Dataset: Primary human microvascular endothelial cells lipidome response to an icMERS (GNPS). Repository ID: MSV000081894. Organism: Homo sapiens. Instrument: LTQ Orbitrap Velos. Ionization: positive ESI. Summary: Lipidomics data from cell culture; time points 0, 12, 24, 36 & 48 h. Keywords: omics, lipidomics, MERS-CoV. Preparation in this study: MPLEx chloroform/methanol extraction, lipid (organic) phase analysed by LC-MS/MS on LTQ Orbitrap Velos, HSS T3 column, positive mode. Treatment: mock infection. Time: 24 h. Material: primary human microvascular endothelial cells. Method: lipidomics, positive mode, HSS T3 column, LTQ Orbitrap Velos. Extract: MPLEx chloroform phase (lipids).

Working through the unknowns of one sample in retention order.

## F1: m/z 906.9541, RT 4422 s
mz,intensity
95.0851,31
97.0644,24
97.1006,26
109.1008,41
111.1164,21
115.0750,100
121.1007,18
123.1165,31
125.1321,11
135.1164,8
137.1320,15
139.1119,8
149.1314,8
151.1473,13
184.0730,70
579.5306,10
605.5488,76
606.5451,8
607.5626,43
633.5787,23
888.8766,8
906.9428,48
Fragments with one fitting formula: 151.1473 C11H19+, 149.1314 C11H17+, 139.1119 C9H15O+, 137.1320 C10H17+, 135.1164 C10H15+, 125.1321 C9H17+, 123.1165 C9H15+, 121.1007 C9H13+, 115.0750 C6H11O2+, 111.1164 C8H15+, 109.1008 C8H13+, 97.1006 C7H13+, 95.0851 C7H11+. No formula scored well. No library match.

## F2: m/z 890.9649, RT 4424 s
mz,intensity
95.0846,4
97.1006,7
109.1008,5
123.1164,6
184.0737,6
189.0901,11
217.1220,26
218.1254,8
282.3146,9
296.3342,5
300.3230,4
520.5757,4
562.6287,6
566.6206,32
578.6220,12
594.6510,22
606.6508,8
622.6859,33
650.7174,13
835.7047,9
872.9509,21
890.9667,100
Fragments with one fitting formula: 123.1164 C9H15+, 109.1008 C8H13+, 97.1006 C7H13+, 95.0846 C7H11+. No formula scored well. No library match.

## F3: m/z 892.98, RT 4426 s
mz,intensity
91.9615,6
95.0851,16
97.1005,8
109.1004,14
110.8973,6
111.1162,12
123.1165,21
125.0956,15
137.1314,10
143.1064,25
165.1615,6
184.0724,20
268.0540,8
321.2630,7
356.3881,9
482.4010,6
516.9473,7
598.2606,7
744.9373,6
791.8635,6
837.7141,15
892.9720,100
Fragments with one fitting formula: 143.1064 C8H15O2+, 137.1314 C10H17+, 123.1165 C9H15+, 111.1162 C8H15+, 109.1004 C8H13+, 97.1005 C7H13+, 95.0851 C7H11+. No formula scored well. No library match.

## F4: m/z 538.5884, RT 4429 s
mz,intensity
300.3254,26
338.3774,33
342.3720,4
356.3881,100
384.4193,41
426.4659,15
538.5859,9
No formula scored well. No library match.

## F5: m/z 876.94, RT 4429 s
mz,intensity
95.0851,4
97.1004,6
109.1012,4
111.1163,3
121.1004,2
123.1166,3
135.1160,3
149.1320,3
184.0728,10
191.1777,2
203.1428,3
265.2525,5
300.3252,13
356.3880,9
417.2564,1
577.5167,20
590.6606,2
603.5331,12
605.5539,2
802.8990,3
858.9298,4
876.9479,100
Fragments with one fitting formula: 149.1320 C11H17+, 135.1160 C10H15+, 123.1166 C9H15+, 121.1004 C9H13+, 111.1163 C8H15+, 109.1012 C8H13+, 97.1004 C7H13+, 95.0851 C7H11+. No formula scored well. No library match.

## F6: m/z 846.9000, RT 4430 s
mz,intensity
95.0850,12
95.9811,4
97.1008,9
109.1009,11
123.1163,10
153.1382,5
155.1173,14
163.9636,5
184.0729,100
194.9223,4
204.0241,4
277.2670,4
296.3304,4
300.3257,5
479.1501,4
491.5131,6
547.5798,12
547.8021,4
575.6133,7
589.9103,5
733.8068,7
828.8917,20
Fragments with one fitting formula: 123.1163 C9H15+, 109.1009 C8H13+, 97.1008 C7H13+, 95.0850 C7H11+. No formula scored well. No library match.

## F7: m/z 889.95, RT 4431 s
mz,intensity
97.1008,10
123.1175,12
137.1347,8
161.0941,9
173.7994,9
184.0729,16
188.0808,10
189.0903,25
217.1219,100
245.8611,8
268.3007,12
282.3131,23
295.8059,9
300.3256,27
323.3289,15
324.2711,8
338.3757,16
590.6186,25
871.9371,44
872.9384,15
Fragments with one fitting formula: 97.1008 C7H13+. No formula scored well. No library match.

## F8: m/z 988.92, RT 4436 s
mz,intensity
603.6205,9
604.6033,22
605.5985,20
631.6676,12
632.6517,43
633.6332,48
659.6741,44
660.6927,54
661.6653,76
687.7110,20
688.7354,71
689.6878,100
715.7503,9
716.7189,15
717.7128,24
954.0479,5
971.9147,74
Best ion formula, uncertain: C63H120NO6+. The selected precursor is its M+2 isotope peak.

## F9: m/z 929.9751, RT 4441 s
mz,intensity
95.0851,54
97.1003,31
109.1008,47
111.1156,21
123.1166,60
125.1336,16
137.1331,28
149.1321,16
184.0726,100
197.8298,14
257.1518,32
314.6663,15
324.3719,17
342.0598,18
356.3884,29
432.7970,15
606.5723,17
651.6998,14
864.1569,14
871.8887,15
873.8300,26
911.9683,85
Fragments with one fitting formula: 149.1321 C11H17+, 123.1166 C9H15+, 109.1008 C8H13+, 97.1003 C7H13+, 95.0851 C7H11+. No formula scored well. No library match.

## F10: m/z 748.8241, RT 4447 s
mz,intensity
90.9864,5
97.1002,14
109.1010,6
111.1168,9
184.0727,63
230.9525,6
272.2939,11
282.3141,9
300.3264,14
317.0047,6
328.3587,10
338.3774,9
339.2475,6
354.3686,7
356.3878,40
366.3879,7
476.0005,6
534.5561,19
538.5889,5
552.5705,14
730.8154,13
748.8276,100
Fragments with one fitting formula: 111.1168 C8H15+, 109.1010 C8H13+, 97.1002 C7H13+. No formula scored well. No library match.

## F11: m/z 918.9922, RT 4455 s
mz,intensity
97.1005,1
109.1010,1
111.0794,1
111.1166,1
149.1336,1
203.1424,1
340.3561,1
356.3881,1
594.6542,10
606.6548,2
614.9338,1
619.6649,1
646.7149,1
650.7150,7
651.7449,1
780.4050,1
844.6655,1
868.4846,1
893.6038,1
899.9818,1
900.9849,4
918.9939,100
Fragments with one fitting formula: 111.1166 C8H15+, 109.1010 C8H13+, 97.1005 C7H13+. No formula scored well. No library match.

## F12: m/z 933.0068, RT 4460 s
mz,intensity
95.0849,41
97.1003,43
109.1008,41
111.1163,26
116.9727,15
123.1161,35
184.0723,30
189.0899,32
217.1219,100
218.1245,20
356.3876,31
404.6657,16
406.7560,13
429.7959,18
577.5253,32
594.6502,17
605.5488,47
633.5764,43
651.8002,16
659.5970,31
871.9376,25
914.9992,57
Fragments with one fitting formula: 123.1161 C9H15+, 111.1163 C8H15+, 109.1008 C8H13+, 97.1003 C7H13+, 95.0849 C7H11+. No formula scored well. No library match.

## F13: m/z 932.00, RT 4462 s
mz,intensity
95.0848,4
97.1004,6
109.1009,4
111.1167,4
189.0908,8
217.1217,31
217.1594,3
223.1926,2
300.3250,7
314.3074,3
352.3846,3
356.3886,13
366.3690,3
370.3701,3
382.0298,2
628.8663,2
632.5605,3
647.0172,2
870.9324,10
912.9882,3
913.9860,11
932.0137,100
Fragments with one fitting formula: 111.1167 C8H15+, 109.1009 C8H13+, 97.1004 C7H13+, 95.0848 C7H11+. No formula scored well. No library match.

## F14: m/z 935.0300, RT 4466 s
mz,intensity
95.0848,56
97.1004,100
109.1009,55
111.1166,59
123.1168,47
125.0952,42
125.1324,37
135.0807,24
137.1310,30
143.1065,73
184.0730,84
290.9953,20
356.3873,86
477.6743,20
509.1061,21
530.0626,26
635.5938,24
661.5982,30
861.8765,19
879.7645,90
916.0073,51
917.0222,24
Fragments with one fitting formula: 143.1065 C8H15O2+, 135.0807 C9H11O+, 125.1324 C9H17+, 123.1168 C9H15+, 111.1166 C8H15+, 109.1009 C8H13+, 97.1004 C7H13+, 95.0848 C7H11+. No formula scored well. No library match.

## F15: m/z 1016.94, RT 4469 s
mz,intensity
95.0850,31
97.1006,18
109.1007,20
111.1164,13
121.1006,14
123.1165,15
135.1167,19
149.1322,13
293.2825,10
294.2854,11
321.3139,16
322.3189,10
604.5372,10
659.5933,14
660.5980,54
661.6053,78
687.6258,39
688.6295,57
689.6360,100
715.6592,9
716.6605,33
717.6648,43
Best ion formula, uncertain: C65H124NO6+. The selected precursor is its M+2 isotope peak.

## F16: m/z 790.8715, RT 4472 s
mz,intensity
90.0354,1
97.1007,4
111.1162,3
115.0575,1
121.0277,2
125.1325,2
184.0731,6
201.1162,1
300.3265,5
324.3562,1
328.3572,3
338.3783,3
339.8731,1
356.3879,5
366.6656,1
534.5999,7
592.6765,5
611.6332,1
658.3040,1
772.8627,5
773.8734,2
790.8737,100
Fragments with one fitting formula: 125.1325 C9H17+, 111.1162 C8H15+, 97.1007 C7H13+. No formula scored well. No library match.

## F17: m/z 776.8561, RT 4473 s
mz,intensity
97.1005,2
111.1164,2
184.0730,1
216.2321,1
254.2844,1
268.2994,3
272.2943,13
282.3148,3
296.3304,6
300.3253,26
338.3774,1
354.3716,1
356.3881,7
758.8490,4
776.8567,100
Fragments with one fitting formula: 111.1164 C8H15+, 97.1005 C7H13+. No formula scored well. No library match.

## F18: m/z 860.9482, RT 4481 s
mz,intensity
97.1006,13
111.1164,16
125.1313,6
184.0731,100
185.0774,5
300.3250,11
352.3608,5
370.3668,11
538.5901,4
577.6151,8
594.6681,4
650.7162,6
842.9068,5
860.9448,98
Fragments with one fitting formula: 125.1313 C9H17+, 111.1164 C8H15+, 97.1006 C7H13+. No formula scored well. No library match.

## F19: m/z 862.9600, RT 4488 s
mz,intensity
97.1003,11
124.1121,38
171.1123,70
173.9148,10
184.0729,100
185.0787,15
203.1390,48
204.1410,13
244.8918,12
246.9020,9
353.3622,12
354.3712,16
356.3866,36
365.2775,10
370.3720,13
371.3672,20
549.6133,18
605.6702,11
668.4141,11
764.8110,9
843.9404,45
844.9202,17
Fragments with one fitting formula: 171.1123 C8H15N2O2+, 124.1121 C8H14N+, 97.1003 C7H13+. No formula scored well. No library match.

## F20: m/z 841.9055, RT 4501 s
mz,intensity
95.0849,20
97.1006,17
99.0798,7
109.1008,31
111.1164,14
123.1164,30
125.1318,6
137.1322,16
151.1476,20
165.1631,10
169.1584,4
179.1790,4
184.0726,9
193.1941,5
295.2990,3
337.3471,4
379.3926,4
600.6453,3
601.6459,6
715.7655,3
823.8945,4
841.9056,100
Fragments with one fitting formula: 169.1584 C11H21O+, 165.1631 C12H21+, 151.1476 C11H19+, 137.1322 C10H17+, 125.1318 C9H17+, 123.1164 C9H15+, 111.1164 C8H15+, 109.1008 C8H13+, 97.1006 C7H13+, 95.0849 C7H11+. No formula scored well. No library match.

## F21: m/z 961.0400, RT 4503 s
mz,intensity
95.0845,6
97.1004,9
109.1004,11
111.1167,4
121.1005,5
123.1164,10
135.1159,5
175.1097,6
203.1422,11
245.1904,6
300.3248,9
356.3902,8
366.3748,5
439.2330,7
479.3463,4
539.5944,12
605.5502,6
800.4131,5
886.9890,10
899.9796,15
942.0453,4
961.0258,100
Fragments with one fitting formula: 135.1159 C10H15+, 123.1164 C9H15+, 121.1005 C9H13+, 111.1167 C8H15+, 109.1004 C8H13+, 97.1004 C7H13+, 95.0845 C7H11+. No formula scored well. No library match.

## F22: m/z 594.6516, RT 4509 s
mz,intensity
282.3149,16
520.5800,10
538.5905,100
No formula scored well. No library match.
